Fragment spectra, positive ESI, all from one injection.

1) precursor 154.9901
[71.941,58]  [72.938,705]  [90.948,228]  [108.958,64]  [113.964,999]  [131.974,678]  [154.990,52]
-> Likely inorganic or metal-containing ion. Elutes at 8.6 min.

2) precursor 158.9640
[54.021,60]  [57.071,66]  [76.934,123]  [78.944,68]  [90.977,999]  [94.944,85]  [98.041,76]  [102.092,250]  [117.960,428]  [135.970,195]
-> Likely inorganic or metal-containing ion. Elutes at 8.8 min.

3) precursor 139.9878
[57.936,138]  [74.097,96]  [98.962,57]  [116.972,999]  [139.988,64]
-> Probably not a sample metabolite as such: nickel adduct ion, NiC4H6N2+. Elutes at 8.9 min.

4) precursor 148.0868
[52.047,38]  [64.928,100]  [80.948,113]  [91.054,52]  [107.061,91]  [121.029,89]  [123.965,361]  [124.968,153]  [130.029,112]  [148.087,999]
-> Tentative composition C8H10N3+. Elutes at 8.6 min.

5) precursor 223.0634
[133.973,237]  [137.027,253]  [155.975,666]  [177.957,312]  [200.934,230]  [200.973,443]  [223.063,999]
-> Likely metal adduct ion. Elutes at 8.8 min.

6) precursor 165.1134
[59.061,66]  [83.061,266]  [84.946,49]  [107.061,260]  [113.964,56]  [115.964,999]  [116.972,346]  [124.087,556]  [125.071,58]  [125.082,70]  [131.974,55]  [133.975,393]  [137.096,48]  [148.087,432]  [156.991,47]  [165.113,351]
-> Precursor loses NH3 to 148.087. Tentative composition C8H13N4+. Elutes at 8.6 min.

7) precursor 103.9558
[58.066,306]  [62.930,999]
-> Likely inorganic or metal-containing ion. A better scan would help confirm this. Elutes at 8.8 min.

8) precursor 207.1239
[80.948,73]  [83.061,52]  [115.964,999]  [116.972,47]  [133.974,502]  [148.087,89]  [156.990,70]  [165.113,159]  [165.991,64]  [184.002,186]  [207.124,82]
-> Precursor loses C2H2O to 165.113. Composition C10H15N4O+; not identified further. A better scan would help confirm this. Some main peaks are unassigned, so the spectrum may be mixed. Elutes at 8.6 min.

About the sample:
Organism or sample type: Rattus norvegicus
Mass spectrometer: Q Exactive
Preparation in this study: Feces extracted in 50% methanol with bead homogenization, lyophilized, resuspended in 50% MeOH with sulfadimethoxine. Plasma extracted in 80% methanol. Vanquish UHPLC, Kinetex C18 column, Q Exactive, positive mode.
Sample metadata: treatment: control diet; material: feces; extract: methanol-water methanol-water (1:1); time: time point 2; strain: Sprague Dawley; latitude and longitude as deposited: 42.06 N, 87.67 W; method: C18 reverse phase, positive mode, Q Exactive
Project: ONR Primary - Stool and Plasma
